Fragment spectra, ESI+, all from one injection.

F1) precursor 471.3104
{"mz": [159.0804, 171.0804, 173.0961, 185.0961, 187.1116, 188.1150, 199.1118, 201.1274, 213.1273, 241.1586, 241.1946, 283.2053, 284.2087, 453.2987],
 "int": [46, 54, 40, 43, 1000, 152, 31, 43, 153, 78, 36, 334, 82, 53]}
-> Likely formula C29H42O5 ([M+H]+, ion C29H43O5+). (p = 0.88). RT 9.8 min.
Ranked candidates for C29H42O5 [M+H]+: CC(C)c1ccc2c(c1)C(=O)CC1C(C)(COC(=O)CCCCCCCC(=O)O)CCCC21C (in silico), p=15%; none of these, p=85%
Annotated peaks: 159.0804: C11H11O+; 171.0804: C12H11O+; 173.0961: C12H13O+; 185.0961: C13H13O+; 187.1116: C13H15O+; 201.1274: C14H17O+; 213.1273: C15H17O+; 241.1586: C17H21O+; 283.2053: C20H27O+ (loss of C9H16O4)

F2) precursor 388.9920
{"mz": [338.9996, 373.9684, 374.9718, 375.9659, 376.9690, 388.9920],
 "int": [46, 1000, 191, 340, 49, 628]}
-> Reads as inorganic or metal-containing ion. (p = 0.65). RT 9.7 min.

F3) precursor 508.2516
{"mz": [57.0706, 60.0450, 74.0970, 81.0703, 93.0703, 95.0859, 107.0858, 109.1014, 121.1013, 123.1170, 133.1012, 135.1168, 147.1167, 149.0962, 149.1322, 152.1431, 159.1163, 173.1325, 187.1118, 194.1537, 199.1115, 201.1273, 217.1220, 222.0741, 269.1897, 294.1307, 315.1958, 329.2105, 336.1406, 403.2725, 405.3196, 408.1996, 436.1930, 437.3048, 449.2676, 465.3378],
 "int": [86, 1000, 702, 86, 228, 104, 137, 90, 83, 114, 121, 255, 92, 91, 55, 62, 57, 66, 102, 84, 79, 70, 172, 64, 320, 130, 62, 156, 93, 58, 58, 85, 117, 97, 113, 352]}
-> Fragments with one fitting formula: 173.1325 C13H17+, 149.0962 C10H13O+, 147.1167 C11H15+, 135.1168 C10H15+, 133.1012 C10H13+, 123.1170 C9H15+, 121.1013 C9H13+, 109.1014 C8H13+, 107.0858 C8H11+, 95.0859 C7H11+, 93.0703 C7H9+, 81.0703 C6H9+, 74.0970 C4H12N+. RT 9.7 min.

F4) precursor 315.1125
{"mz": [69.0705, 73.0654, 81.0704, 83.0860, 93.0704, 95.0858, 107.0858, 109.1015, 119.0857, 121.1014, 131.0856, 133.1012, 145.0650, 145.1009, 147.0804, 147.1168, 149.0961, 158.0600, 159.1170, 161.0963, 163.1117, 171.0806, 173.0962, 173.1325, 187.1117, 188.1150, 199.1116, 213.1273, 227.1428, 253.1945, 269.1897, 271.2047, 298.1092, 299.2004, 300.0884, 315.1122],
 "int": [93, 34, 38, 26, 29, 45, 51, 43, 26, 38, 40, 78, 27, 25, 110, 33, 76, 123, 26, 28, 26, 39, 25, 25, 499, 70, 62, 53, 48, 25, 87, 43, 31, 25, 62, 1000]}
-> Fragments with one fitting formula: 163.1117 C11H15O+, 159.1170 C12H15+, 149.0961 C10H13O+, 147.1168 C11H15+, 147.0804 C10H11O+, 133.1012 C10H13+, 131.0856 C10H11+, 121.1014 C9H13+, 119.0857 C9H11+, 109.1015 C8H13+, 107.0858 C8H11+, 95.0858 C7H11+, 93.0704 C7H9+, 83.0860 C6H11+, 81.0704 C6H9+, 73.0654 C4H9O+. RT 9.7 min.

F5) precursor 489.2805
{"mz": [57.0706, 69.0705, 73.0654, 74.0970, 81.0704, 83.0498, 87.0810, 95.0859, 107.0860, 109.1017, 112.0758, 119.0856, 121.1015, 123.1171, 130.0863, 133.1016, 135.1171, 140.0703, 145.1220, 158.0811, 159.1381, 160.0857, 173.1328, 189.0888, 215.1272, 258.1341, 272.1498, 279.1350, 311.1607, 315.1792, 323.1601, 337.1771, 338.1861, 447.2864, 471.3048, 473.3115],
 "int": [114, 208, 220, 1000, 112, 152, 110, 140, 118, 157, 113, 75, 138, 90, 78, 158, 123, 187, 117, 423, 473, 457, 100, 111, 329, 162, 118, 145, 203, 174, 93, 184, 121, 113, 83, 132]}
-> Likely formula C23H37NO9 ([M+NH4]+, ion C23H41N2O9+). Class: Peptidomimetics. A better scan would help confirm this. (p = 0.92). RT 9.7 min.
Annotated peaks: 57.0706: C4H9+; 69.0705: C5H9+; 73.0654: C4H9O+; 74.0970: C4H12N+; 81.0704: C6H9+; 83.0498: C5H7O+; 87.0810: C5H11O+; 95.0859: C7H11+; 107.0860: C8H11+; 109.1017: C8H13+; 112.0758: C6H10NO+; 119.0856: C9H11+; 121.1015: C9H13+; 123.1171: C9H15+; 130.0863: C6H12NO2+; 133.1016: C10H13+; 135.1171: C10H15+; 140.0703: C7H10NO2+; 145.1220: C8H17O2+; 158.0811: C7H12NO3+; 159.1381: C9H19O2+; 173.1328: C13H17+; 258.1341: C12H20NO5+; 272.1498: C13H22NO5+; 311.1607: C15H23N2O5+ (loss of C8H18O4)

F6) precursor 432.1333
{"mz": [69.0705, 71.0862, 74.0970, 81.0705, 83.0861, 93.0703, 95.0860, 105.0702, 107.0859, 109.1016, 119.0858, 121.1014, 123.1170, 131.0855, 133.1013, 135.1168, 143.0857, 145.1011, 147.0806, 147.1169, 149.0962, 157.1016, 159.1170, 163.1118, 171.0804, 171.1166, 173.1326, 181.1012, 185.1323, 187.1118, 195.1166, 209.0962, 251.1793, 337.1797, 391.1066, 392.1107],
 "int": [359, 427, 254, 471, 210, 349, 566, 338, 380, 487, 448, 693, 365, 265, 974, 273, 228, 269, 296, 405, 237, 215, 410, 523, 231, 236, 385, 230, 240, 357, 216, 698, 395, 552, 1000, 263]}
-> Fragments with one fitting formula: 173.1326 C13H17+, 171.0804 C12H11O+, 163.1118 C11H15O+, 159.1170 C12H15+, 157.1016 C12H13+, 149.0962 C10H13O+, 147.1169 C11H15+, 145.1011 C11H13+, 143.0857 C11H11+, 135.1168 C10H15+, 133.1013 C10H13+, 131.0855 C10H11+, 123.1170 C9H15+, 121.1014 C9H13+, 119.0858 C9H11+, 109.1016 C8H13+, 107.0859 C8H11+, 105.0702 C8H9+, 95.0860 C7H11+, 93.0703 C7H9+, 83.0861 C6H11+, 81.0705 C6H9+, 74.0970 C4H12N+. RT 9.7 min.

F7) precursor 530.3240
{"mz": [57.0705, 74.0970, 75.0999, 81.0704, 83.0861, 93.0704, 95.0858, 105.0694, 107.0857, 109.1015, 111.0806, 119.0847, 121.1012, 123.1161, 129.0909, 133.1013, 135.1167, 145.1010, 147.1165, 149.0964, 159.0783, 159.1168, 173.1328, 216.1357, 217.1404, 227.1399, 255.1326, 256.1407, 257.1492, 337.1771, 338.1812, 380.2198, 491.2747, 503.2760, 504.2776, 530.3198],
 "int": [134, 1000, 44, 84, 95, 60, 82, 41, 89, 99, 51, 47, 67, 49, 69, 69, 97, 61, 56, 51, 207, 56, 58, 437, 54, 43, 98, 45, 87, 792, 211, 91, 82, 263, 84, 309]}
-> Ion formula probably C32H45NNaO4+. Another ion of the same compound would help confirm this. (p = 0.69). RT 9.7 min.
Annotated peaks: 57.0705: C4H9+; 74.0970: C4H12N+; 81.0704: C6H9+; 83.0861: C6H11+; 93.0704: C7H9+; 95.0858: C7H11+; 105.0694: C8H9+; 107.0857: C8H11+; 109.1015: C8H13+; 111.0806: C7H11O+; 121.1012: C9H13+; 129.0909: C7H13O2+; 133.1013: C10H13+; 135.1167: C10H15+; 145.1010: C11H13+; 147.1165: C11H15+; 149.0964: C10H13O+; 159.0783: C9H12NaO+; 159.1168: C12H15+; 173.1328: C13H17+; 216.1357: C12H19NNaO+; 380.2198: C22H31NNaO3+ (loss of C10H14O); 530.3198: precursor

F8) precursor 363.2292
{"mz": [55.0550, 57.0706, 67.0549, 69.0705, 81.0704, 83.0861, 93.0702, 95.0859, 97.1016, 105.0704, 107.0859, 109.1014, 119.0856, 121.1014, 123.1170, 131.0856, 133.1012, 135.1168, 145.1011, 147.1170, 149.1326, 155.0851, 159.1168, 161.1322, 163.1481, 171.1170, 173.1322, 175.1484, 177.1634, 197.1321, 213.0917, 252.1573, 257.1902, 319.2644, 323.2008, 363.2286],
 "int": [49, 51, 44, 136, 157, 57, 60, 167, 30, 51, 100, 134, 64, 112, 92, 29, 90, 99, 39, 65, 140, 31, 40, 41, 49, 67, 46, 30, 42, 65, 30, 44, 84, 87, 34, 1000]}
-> Formula candidates: C18H36O5P+ (score 0.51, explains 87%). The first would be C18H35O5P as [M+H]+. If C18H36O5P+: assigned ions: 257.1902 C18H25O+, 197.1321 C15H17+, 177.1634 C13H21+, 175.1484 C13H19+, 173.1322 C13H17+, 171.1170 C13H15+, 163.1481 C12H19+, 161.1322 C12H17+, 159.1168 C12H15+, 155.0851 C12H11+, 149.1326 C11H17+, 147.1170 C11H15+, 145.1011 C11H13+, 135.1168 C10H15+, 133.1012 C10H13+, 131.0856 C10H11+, 123.1170 C9H15+, 121.1014 C9H13+, 119.0856 C9H11+, 109.1014 C8H13+, 107.0859 C8H11+, 105.0704 C8H9+, 97.1016 C7H13+, 95.0859 C7H11+, 93.0702 C7H9+, 83.0861 C6H11+, 81.0704 C6H9+, 69.0705 C5H9+, 67.0549 C5H7+, 57.0706 C4H9+, 55.0550 C4H7+. RT 9.7 min.

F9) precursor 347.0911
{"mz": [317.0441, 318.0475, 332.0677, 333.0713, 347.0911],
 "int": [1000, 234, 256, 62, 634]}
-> Formula candidates: C13H19N2O7S+ (score 0.27, explains 60%). RT 9.7 min.

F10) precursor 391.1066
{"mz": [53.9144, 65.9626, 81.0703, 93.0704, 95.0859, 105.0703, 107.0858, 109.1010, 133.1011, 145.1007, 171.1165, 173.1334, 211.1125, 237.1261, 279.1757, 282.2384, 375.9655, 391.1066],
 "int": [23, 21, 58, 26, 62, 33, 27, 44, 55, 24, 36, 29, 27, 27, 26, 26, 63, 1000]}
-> The ion is C21H21NaO4P+. Another ion of the same compound would help confirm this. (p = 0.97). RT 9.7 min.
Annotated peaks: 81.0703: C6H9+; 93.0704: C7H9+; 95.0859: C7H11+; 105.0703: C8H9+; 107.0858: C8H11+; 109.1010: C8H13+; 133.1011: C10H13+; 145.1007: C11H13+; 171.1165: C13H15+; 173.1334: C13H17+; 211.1125: C15H15O+ (loss of C6H6NaO3P); 237.1261: C15H18NaO+ (loss of C6H3O3P); 391.1066: precursor

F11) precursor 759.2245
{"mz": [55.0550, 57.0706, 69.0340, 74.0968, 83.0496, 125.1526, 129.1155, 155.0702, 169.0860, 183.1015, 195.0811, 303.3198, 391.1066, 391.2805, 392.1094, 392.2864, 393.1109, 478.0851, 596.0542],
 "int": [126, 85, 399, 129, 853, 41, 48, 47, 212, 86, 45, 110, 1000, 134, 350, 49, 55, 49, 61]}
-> Ion formula probably C42H42NaO8P2+. Another ion of the same compound would help confirm this. (p = 0.56). RT 9.8 min.
Annotated peaks: 55.0550: C4H7+; 57.0706: C4H9+; 69.0340: C4H5O+; 83.0496: C5H7O+; 155.0702: C8H11O3+; 169.0860: C9H13O3+; 183.1015: C10H15O3+; 195.0811: C14H11O+; 391.1066: C14H26NaO7P2+

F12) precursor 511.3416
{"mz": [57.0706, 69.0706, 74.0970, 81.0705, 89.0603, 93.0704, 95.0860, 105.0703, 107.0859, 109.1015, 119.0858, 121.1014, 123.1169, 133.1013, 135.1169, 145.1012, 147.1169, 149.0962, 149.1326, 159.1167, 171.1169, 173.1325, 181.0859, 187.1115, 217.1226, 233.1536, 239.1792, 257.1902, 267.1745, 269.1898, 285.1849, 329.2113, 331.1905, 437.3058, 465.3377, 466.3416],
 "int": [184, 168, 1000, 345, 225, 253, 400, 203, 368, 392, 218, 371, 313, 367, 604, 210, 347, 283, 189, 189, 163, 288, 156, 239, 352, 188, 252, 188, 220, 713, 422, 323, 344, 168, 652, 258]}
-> Ion formula probably C32H47O5+. (p = 0.62). RT 9.7 min.
Annotated peaks: 57.0706: C4H9+; 69.0706: C5H9+; 81.0705: C6H9+; 93.0704: C7H9+; 95.0860: C7H11+; 105.0703: C8H9+; 107.0859: C8H11+; 109.1015: C8H13+; 119.0858: C9H11+; 121.1014: C9H13+; 123.1169: C9H15+; 133.1013: C10H13+; 135.1169: C10H15+; 145.1012: C11H13+; 147.1169: C11H15+; 149.0962: C10H13O+; 149.1326: C11H17+; 159.1167: C12H15+; 171.1169: C13H15+; 173.1325: C13H17+; 181.0859: C10H13O3+; 187.1115: C13H15O+; 217.1226: C14H17O2+; 233.1536: C15H21O2+; 239.1792: C18H23+; 257.1902: C18H25O+; 267.1745: C19H23O+; 269.1898: C19H25O+; 285.1849: C19H25O2+; 329.2113: C21H29O3+ (loss of C11H18O2); 331.1905: C20H27O4+ (loss of C12H20O); 437.3058: C29H41O3+ (loss of C3H6O2); 465.3377: C31H45O3+ (loss of CH2O2)

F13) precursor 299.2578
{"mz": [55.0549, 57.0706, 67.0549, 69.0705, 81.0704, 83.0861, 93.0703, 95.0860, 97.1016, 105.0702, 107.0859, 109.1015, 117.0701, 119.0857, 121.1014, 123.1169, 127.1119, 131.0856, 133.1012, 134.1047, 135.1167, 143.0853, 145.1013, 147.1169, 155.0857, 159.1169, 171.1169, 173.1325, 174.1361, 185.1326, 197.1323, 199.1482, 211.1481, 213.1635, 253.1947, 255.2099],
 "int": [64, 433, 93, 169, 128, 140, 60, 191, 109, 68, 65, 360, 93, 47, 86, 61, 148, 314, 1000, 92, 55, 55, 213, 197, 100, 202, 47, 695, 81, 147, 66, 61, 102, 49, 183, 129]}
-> Likely formula C18H34O3 ([M+H]+, ion C18H35O3+). (p = 0.85). RT 9.7 min.
Annotated peaks: 55.0549: C4H7+; 57.0706: C4H9+; 67.0549: C5H7+; 69.0705: C5H9+; 81.0704: C6H9+; 83.0861: C6H11+; 93.0703: C7H9+; 95.0860: C7H11+; 97.1016: C7H13+; 105.0702: C8H9+ (loss of C10H26O3); 107.0859: C8H11+ (loss of C10H24O3); 109.1015: C8H13+ (loss of C10H22O3); 117.0701: C9H9+ (loss of C9H26O3); 119.0857: C9H11+ (loss of C9H24O3); 121.1014: C9H13+ (loss of C9H22O3); 123.1169: C9H15+ (loss of C9H20O3); 127.1119: C8H15O+ (loss of C10H20O2); 131.0856: C10H11+ (loss of C8H24O3); 133.1012: C10H13+ (loss of C8H22O3); 135.1167: C10H15+ (loss of C8H20O3); 145.1013: C11H13+ (loss of C7H22O3); 147.1169: C11H15+ (loss of C7H20O3); 159.1169: C12H15+ (loss of C6H20O3)

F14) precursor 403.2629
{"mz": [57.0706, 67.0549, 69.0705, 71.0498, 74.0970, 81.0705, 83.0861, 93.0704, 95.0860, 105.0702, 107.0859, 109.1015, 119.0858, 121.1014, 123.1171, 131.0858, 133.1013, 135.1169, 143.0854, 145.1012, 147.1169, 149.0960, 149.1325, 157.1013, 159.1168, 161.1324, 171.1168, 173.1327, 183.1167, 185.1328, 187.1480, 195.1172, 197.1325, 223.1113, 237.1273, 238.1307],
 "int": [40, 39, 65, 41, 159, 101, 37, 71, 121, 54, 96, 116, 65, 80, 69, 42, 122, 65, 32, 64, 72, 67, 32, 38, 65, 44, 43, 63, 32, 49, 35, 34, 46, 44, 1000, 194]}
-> Formula candidates: C20H39N2O4S+ (score 0.12, explains 93%). Fragments with one fitting formula: 173.1327 C13H17+, 159.1168 C12H15+, 149.0960 C10H13O+, 147.1169 C11H15+, 145.1012 C11H13+, 135.1169 C10H15+, 133.1013 C10H13+, 123.1171 C9H15+, 121.1014 C9H13+, 119.0858 C9H11+, 109.1015 C8H13+, 107.0859 C8H11+, 105.0702 C8H9+, 95.0860 C7H11+, 93.0704 C7H9+, 81.0705 C6H9+, 74.0970 C4H12N+, 69.0705 C5H9+. RT 9.7 min.

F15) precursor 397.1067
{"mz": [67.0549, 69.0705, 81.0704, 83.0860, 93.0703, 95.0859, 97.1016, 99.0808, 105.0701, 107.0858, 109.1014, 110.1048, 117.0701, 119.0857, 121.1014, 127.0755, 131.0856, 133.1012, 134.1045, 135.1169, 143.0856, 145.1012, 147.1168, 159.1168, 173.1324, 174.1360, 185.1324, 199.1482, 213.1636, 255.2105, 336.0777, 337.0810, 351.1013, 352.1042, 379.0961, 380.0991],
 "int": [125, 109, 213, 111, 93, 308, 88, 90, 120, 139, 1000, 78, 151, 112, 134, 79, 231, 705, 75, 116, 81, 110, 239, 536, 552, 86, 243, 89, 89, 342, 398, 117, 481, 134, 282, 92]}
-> Formula candidates: C17H21N2O7S+ (score 0.79, explains 88%). The first would be C17H20N2O7S as [M+H]+. If C17H21N2O7S+: main product ions: 379.0961 C17H19N2O6S+, 351.1013 C16H19N2O5S+, 213.1636 C16H21+, 199.1482 C15H19+, 185.1324 C14H17+, 173.1324 C13H17+, 159.1168 C12H15+, 147.1168 C11H15+, 145.1012 C11H13+, 143.0856 C11H11+, 135.1169 C10H15+, 133.1012 C10H13+, 131.0856 C10H11+, 127.0755 C7H11O2+, 121.1014 C9H13+, 119.0857 C9H11+, 117.0701 C9H9+, 109.1014 C8H13+, 107.0858 C8H11+, 105.0701 C8H9+, 99.0808 C6H11O+, 97.1016 C7H13+, 95.0859 C7H11+, 93.0703 C7H9+, 83.0860 C6H11+, 81.0704 C6H9+, 69.0705 C5H9+, 67.0549 C5H7+. Mass differences fit H2O to 379.0961, CH2O2 to 351.1013. RT 9.7 min.

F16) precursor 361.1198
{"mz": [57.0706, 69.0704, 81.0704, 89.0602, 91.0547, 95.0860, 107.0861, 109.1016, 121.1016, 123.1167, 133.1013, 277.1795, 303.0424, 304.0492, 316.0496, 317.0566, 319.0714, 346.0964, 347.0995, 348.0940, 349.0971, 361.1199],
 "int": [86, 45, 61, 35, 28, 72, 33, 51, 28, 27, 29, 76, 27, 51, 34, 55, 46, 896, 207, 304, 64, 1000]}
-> Fragments with one fitting formula: 109.1016 C8H13+, 95.0860 C7H11+, 81.0704 C6H9+. RT 9.7 min.

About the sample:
Source given for the study: environmental samples
Mass spectrometer: Q Exactive HF
Preparation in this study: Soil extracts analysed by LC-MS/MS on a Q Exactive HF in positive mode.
Material: forest soil
Setting: forest
Method: positive mode LC-MS/MS, Q Exactive HF
Title: Tuebingen Forest Soil Meta-Metabolome
